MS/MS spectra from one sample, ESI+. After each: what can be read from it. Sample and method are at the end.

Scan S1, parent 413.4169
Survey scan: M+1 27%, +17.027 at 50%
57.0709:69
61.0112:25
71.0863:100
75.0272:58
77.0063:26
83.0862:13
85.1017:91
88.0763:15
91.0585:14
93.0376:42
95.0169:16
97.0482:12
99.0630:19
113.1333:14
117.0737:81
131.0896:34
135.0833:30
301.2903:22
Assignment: Fragments with one fitting formula: 113.1333 C8H17+, 88.0763 C4H10NO+, 85.1017 C6H13+, 83.0862 C6H11+, 71.0863 C5H11+. RT = 421 s Collision energy 30.

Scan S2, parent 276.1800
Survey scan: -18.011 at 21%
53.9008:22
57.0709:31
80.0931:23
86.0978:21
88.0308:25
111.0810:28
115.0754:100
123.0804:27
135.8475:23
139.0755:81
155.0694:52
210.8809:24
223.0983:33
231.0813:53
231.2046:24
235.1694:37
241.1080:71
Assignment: Tentative composition C13H26NO5+. Some main peaks are unassigned, so the spectrum may be mixed. RT = 420 s Collision energy 30.

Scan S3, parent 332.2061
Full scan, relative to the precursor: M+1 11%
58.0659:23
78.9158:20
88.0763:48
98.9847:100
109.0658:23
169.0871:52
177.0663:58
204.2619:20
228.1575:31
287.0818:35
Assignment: Fragments with one fitting formula: 169.0871 C9H13O3+, 109.0658 C7H9O+, 88.0763 C4H10NO+. RT = 422 s Collision energy 30.

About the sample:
Sample origin: Homo sapiens
Mass spectrometer: Agilent 6545 QTOF
Material: breast cancer cells
Extract: 80% methanol
Genotype: control (empty vector)
Strain: MDA-MB-231
Sample: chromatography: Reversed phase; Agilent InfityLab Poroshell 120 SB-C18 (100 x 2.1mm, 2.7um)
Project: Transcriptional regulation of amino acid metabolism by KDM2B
